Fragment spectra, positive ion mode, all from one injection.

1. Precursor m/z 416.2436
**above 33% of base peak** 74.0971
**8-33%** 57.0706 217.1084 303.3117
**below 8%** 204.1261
Tentative composition C24H34NO5+. RT 10.1 min.
Annotated peaks: 57.0706: C4H9+ | 74.0971: C4H12N+ | 217.1084: C10H17O5+

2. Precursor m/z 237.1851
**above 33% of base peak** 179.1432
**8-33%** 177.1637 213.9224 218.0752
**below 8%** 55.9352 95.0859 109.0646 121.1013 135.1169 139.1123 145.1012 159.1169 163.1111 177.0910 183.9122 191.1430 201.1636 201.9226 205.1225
Ion C15H25O2+, likely [M+H]+ of C15H24O2; structure open. RT 7.9 min.
Annotated peaks: 95.0859: C7H11+ | 109.0646: C7H9O+ | 121.1013: C9H13+ | 135.1169: C10H15+ | 139.1123: C9H15O+ loss of C6H10O | 159.1169: C12H15+ loss of C3H10O2 | 177.1637: C13H21+ loss of C2H4O2 | 179.1432: C12H19O+ loss of C3H6O | 191.1430: C13H19O+ loss of C2H6O | 201.1636: C15H21+ loss of 2 H2O

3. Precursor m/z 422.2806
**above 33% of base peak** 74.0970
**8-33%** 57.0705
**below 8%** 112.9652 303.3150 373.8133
Ion C26H36N3O2+, likely [M+H]+ of C26H35N3O2; structure open. RT 9.1 min.
Annotated peaks: 57.0705: C4H9+ | 74.0970: C4H12N+

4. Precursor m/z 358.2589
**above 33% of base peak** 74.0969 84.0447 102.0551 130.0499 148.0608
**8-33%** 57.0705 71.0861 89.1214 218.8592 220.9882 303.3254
By mass alone: 148.0608 C5H10NO4+, 130.0499 C5H8NO3+, 102.0551 C4H8NO2+, 84.0447 C4H6NO+, 74.0969 C4H12N+, 71.0861 C5H11+, 57.0705 C4H9+. RT 9.9 min.

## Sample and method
Source given for the study: environmental samples
Acquired on: Q Exactive HF
Study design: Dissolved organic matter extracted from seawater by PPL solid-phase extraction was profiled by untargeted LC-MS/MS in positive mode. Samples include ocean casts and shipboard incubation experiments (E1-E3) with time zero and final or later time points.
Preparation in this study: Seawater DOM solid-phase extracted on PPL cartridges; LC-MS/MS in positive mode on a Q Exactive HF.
Sample: extract: PPL solid-phase extraction; method: LC-MS/MS positive mode, Q Exactive HF; material: seawater dissolved organic matter; setting: ocean cast 12
Data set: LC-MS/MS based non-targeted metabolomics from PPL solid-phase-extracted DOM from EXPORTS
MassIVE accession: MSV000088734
